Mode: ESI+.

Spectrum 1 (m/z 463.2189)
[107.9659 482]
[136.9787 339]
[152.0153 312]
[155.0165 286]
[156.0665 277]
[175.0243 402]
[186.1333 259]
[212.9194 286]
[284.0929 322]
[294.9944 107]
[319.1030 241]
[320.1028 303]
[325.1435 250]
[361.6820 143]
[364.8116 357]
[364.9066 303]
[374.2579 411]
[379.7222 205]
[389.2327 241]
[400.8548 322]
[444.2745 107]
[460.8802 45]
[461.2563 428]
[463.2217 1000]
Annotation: Ion formula C25H32N2NaO5+; adduct and structure open. Another ion of the same compound would help confirm this. Much of the strong signal is not assigned to this ion. Eluted at 4.3 min.

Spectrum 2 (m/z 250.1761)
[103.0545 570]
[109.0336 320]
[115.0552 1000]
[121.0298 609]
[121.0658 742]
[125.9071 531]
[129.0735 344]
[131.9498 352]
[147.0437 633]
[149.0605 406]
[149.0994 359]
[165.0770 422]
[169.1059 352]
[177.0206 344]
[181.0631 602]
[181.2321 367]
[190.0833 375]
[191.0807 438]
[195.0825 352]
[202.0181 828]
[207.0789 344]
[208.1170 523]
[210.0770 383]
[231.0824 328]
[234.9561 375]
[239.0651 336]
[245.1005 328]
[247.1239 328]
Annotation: Tentative composition C13H25NNaO2+. Another ion of the same compound would help confirm this. Much of the strong signal is not assigned to this ion. Eluted at 4.7 min.

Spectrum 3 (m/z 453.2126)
[103.9566 175]
[120.0802 228] C8H10N+
[146.0553 159] C4H8N3O3+
[147.0556 1000] C8H7N2O+
[148.0683 190]
[175.0480 444]
[176.0554 212] C6H10NO5+
[179.0363 217]
[180.1004 127]
[232.1001 212]
[260.1421 48]
[261.1403 169] C18H17N2+
[284.8785 206]
[332.8582 116]
[341.2367 222]
[361.3982 212]
[378.1569 180]
[393.1299 222]
[421.1045 143]
[421.3781 95]
Annotation: C24H29N4O5+; most likely C24H28N4O5 as [M+H]+. No structure assigned. (p = 0.81). Eluted at 4.7 min.
Ranked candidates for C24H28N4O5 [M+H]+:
  CC(C)CC(NC(=O)N1CC(=O)Nc2ccccc21)C(=O)NC(Cc1ccccc1)C(=O)O, p=30%
  CC(C)CC(NC(=O)C(Cc1ccccc1)NC(=O)N1CC(=O)Nc2ccccc21)C(=O)O, p=10%
  CCC(C)C(NC(=O)N1CC(=O)Nc2ccccc21)C(=O)NC(Cc1ccccc1)C(=O)O, p=5%
  CCC(C)C(NC(=O)C(Cc1ccccc1)NC(=O)N1CC(=O)Nc2ccccc21)C(=O)O, p=4%
  something else, p=51%

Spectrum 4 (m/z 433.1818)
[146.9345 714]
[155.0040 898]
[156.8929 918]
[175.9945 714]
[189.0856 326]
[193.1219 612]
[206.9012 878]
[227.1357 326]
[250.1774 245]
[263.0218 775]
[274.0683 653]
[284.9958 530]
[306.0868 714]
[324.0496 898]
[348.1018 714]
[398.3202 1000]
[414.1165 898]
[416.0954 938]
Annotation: Ion formula C22H26N4NaO4+; adduct and structure open. Another ion of the same compound would help confirm this. Much of the strong signal is not assigned to this ion. Eluted at 4.7 min.

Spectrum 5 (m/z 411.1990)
[130.0636 221]
[131.0688 227]
[132.0849 368]
[142.0755 251]
[144.0838 301]
[168.0799 239] C12H10N+
[185.1091 485] C12H13N2+
[196.0483 270]
[211.0893 282] C13H11N2O+
[211.1222 227] C14H15N2+
[212.0954 258]
[241.0805 454]
[250.0706 294]
[250.1839 264]
[253.9157 251]
[254.0648 233]
[254.1280 865] C15H16N3O+
[255.1378 270] C17H19O2+
[256.1024 264]
[263.1221 251]
[281.1151 288] C18H17O3+
[282.1254 1000]
[283.1194 227] C15H15N4O2+
[284.0930 331] C16H14NO4+
[310.2729 288]
[339.2212 245] C20H27N4O+ (loss of C2O3)
[340.1527 485] C20H22NO4+ (loss of C2H5N3)
[354.8708 227]
Annotation: [M+H]+ of C22H26N4O4; probably CC(C(=O)NCC1CCCO1)N1C(=O)N2CCc3c([nH]c4ccccc34)C2(C)C1=O or a near isomer. Class: Carboxylic acids and derivatives. (p = 0.80). Eluted at 4.8 min.
Ranked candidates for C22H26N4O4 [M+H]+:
  CC(C(=O)NCC1CCCO1)N1C(=O)N2CCc3c([nH]c4ccccc34)C2(C)C1=O, p=80%
  something else, p=20%

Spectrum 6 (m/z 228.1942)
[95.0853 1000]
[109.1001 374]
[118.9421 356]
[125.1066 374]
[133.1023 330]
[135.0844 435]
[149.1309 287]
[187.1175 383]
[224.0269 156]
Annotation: Tentative composition C13H26NO2+. Much of the strong signal is not assigned to this ion. Eluted at 4.8 min.

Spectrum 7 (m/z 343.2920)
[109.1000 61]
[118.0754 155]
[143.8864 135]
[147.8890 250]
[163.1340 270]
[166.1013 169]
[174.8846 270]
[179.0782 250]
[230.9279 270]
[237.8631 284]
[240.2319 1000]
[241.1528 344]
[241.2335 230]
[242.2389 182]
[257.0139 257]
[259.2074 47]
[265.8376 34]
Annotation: Tentative composition C19H39N2O3+. Much of the strong signal is not assigned to this ion. Eluted at 4.9 min.

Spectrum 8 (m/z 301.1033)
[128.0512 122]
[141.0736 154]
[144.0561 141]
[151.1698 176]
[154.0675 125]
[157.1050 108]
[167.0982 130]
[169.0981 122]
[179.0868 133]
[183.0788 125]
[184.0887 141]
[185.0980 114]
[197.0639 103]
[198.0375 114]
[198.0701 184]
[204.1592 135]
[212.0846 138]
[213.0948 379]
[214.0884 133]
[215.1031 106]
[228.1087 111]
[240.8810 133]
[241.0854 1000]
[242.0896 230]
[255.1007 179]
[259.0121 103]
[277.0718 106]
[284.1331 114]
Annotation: Tentative composition C17H17O5+. This scan alone may not settle the call. Much of the strong signal is not assigned to this ion. Eluted at 5.1 min.

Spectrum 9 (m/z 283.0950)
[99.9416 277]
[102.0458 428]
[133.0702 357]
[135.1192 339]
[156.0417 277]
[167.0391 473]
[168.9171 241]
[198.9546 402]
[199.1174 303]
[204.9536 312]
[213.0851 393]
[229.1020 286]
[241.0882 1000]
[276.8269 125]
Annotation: Tentative composition C17H15O4+. Another ion of the same compound would help confirm this. Much of the strong signal is not assigned to this ion. Eluted at 5.1 min.

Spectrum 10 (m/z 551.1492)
[115.9646 504]
[117.9954 378]
[153.0821 243]
[175.1559 378]
[205.1557 279]
[226.9559 369]
[249.9792 396]
[284.9825 288]
[287.0931 279]
[323.2333 279]
[324.1244 1000]
[325.1290 324]
[329.0562 360]
[329.9630 324]
[352.1165 351]
[370.1301 919]
[370.1623 478]
[371.1322 775]
[371.2412 288]
[372.1199 324]
[391.9742 252]
[403.8569 243]
[420.9776 243]
[433.9805 423]
[437.9788 406]
[492.7894 406]
[505.1487 288] C26H27ClN2NaO5+ (loss of CH2O2)
[549.3878 748]
Annotation: [M+Na]+ of C27H29ClN2O7; probably CCC(NC(=O)Cc1c(C)c2ccc(OC)c(C)c2oc1=O)C(=O)NC(Cc1ccc(Cl)cc1)C(=O)O or a near isomer. Another ion of the same compound would help confirm this. (p = 0.75). Eluted at 5.2 min.

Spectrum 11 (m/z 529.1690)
[99.8738 80]
[112.9881 80] C4HO4+
[122.0708 63]
[125.0864 78]
[131.0527 68]
[131.0869 63] C10H11+
[132.0800 75] C9H10N+
[158.0743 94] C8H13ClN+
[163.0348 72] C4H7N2O5+
[174.0621 72]
[189.0992 80]
[216.8022 68]
[216.9286 75]
[217.0863 1000] C13H13O3+
[218.0886 149]
[245.0796 312]
[246.0765 65]
[247.0516 67]
[302.8742 72]
[307.3206 80]
[322.0461 82] C15H13ClNO5+
[322.8646 77]
[359.1085 77]
[366.0058 65]
[378.0520 70]
[429.0400 83]
[430.2176 73]
[526.3004 90]
Annotation: [M+H]+ of C27H29ClN2O7; probably CCC(NC(=O)Cc1c(C)c2ccc(OC)c(C)c2oc1=O)C(=O)NC(Cc1ccc(Cl)cc1)C(=O)O or a near isomer. (p = 0.83). Eluted at 5.2 min.
Ranked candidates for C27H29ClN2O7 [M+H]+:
  CCC(NC(=O)Cc1c(C)c2ccc(OC)c(C)c2oc1=O)C(=O)NC(Cc1ccc(Cl)cc1)C(=O)O, p=83%
  something else, p=17%

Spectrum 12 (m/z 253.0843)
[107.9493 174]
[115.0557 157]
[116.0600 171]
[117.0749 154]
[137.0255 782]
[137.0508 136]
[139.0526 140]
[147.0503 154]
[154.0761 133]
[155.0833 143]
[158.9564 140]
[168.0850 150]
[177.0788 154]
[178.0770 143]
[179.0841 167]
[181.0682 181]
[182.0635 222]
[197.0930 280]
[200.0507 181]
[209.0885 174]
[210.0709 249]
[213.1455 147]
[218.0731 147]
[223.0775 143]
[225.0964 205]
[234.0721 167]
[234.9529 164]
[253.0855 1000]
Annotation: Tentative composition C16H13O3+. Much of the strong signal is not assigned to this ion. Eluted at 5.2 min.

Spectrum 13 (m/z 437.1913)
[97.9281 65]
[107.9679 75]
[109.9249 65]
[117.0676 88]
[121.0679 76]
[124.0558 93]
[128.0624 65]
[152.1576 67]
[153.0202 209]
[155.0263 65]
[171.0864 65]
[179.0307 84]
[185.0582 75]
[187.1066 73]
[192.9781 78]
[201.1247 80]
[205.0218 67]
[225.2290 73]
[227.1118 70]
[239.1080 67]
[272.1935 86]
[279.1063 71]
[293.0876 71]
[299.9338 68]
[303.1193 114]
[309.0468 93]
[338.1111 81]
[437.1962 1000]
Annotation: Tentative composition C24H30NaO6+. This scan alone may not settle the call. Eluted at 5.4 min.

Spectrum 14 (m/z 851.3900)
[191.1190 43]
[208.0623 38]
[238.9419 51]
[267.2349 45] C17H31O2+
[274.0321 40]
[298.1166 40]
[315.9463 47]
[325.7573 40]
[368.9782 48]
[394.3895 41]
[395.8652 46]
[396.7170 39]
[420.2755 43]
[436.0939 46]
[437.1932 1000]
[437.2917 39]
[438.1982 489]
[439.2010 160]
[440.1850 46]
[440.2149 38]
[479.1399 42] C26H23O9+
[503.2983 45]
[506.9888 40]
[513.2011 50]
[565.1270 40]
[807.9984 139]
[808.9955 59]
[816.9634 40]
Annotation: Tentative composition C48H60NaO12+. This scan alone may not settle the call. (p = 0.76). Eluted at 5.4 min.

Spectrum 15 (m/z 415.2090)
[103.0534 86] C8H7+
[104.0600 86]
[105.8585 109]
[106.9125 80]
[107.0906 105]
[108.0899 170]
[115.0584 86]
[119.0848 1000] C9H11+
[119.1266 46]
[120.0897 145]
[121.0963 88]
[129.0530 71]
[133.0643 57] C9H9O+
[135.0820 86] C9H11O+
[146.8814 76]
[158.0768 76]
[159.1195 94]
[171.1357 73]
[202.1279 65]
[221.0428 86] C11H9O5+
[226.2217 50]
[296.1746 48]
[297.0075 57]
[308.0887 73]
[360.0214 78]
[385.9174 57]
[386.0190 67]
[391.1233 52]
Annotation: Tentative composition C24H31O6+. (p = 0.60). Eluted at 5.4 min.

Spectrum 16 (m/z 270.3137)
[132.9920 286]
[138.9657 176]
[156.1758 302] C10H22N+
[156.9802 165]
[158.1900 621] C10H24N+
[188.1398 159]
[270.3131 1000] precursor
Annotation: Tentative composition C18H40N+. Class: Organonitrogen compounds. (p = 0.83). Eluted at 5.4 min.

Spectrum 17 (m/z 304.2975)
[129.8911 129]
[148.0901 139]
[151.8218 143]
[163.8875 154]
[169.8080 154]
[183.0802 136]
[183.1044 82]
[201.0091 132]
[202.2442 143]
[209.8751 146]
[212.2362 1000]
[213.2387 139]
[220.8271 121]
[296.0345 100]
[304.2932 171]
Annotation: [M]+ of C21H38N; a weak lead is Benzododecinium, CCCCCCCCCCCC[N+](C)(C)Cc1ccccc1 or something close to it. Much of the strong signal is not assigned to this ion. Eluted at 5.6 min.

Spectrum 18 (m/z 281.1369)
[105.0654 469]
[107.0845 396] C8H11+
[120.9978 500]
[121.0306 479] C7H5O2+
[133.0649 1000] C9H9O+
[134.0637 354]
[192.9365 52]
[252.9046 146]
Annotation: Tentative composition C15H21O5+. (p = 0.87). Eluted at 5.6 min.

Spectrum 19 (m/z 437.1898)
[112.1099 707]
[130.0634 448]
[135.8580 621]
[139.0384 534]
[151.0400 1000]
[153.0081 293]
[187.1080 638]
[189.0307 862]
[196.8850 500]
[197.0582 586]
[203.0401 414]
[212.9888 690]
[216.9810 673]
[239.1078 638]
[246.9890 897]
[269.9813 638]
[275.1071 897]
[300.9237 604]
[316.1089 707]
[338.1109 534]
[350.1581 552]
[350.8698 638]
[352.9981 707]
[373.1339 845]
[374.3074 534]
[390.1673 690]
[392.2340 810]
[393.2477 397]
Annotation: Tentative composition C24H30NaO6+. Another ion of the same compound would help confirm this. Much of the strong signal is not assigned to this ion. Eluted at 5.8 min.

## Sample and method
MS platform: maXis
Material: natural product library compound MLS001157935
Method: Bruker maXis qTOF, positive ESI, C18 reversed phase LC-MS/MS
Run type: standard
Dataset: NIH Natural Products Library
Repository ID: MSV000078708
